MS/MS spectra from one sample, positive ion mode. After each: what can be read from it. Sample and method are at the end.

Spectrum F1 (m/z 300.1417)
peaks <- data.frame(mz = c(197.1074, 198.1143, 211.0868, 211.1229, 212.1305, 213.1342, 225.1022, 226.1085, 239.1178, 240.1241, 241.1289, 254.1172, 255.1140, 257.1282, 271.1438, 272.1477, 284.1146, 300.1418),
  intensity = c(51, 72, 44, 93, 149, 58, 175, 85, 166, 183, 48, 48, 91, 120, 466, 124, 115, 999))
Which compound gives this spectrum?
Tentative composition C17H19N2O3+. What was isolated is the M+1 isotope of that ion. (p = 0.76). Retention time: 532 s.

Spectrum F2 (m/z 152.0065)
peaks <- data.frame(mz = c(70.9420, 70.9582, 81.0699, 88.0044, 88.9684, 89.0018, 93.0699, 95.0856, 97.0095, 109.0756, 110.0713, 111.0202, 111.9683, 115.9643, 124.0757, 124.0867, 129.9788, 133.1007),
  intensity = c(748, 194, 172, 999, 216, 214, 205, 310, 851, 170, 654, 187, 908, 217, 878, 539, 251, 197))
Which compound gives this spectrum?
No formula scored well. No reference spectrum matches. Retention time: 531 s.

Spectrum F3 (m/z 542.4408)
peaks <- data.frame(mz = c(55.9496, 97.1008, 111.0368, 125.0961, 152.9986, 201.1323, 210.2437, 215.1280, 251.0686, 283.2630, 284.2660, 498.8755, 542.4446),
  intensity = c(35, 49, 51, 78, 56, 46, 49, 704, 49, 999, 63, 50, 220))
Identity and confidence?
Tentative composition C31H60NO6+. (p = 0.67). Retention time: 443 s.
Structure candidates for C31H60NO6 [M]+, most likely first: CCCCCCCCCCCCCCCC(=O)OCC[N+](C)(C)CCOC(=O)CCCCCCCC(=O)O (in silico): 15% | something else: 85%

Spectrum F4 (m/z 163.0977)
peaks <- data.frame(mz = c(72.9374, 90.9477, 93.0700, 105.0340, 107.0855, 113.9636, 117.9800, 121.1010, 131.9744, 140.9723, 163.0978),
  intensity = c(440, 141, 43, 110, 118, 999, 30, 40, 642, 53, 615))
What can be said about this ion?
Tentative composition C8H11N4+. This spectrum alone may not be enough to confirm it. Some main peaks are unassigned, so the spectrum may be mixed. Retention time: 540 s.

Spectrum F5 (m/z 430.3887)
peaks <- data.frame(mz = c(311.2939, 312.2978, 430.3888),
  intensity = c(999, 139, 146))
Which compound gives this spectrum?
Tentatively bis(2-hydroxyethyl)-methyl-(2-octadecanoyloxyethyl)azanium, CCCCCCCCCCCCCCCCCC(=O)OCC[N+](C)(CCO)CCO or a related isomer (C25H52NO4, [M]+). (p = 0.61). Retention time: 445 s.
Structure candidates, most likely first: bis(2-hydroxyethyl)-methyl-(2-octadecanoyloxyethyl)azanium, CCCCCCCCCCCCCCCCCC(=O)OCC[N+](C)(CCO)CCO as [M]+: 61% | 2-(2-prop-2-enoxyethoxy)ethyl octadecanoate, C=CCOCCOCCOC(=O)CCCCCCCCCCCCCCCCC as [M+NH4]+: 4% | 2-[2-[2-(methylamino)ethoxy]ethoxy]ethyl octadecanoate, CCCCCCCCCCCCCCCCCC(=O)OCCOCCOCCNC as [M+H]+: 3% | something else: 32%

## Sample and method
Sample origin: Homo sapiens
MS platform: Q Exactive
Run details: method: C18 positive mode Q Exactive; clinical group: sleep deprivation; extract: methanol-water (4:1); sampling clock time: 11:15; material: blood plasma; time: Visit2
Title: ONR Primary - Human-Plasma
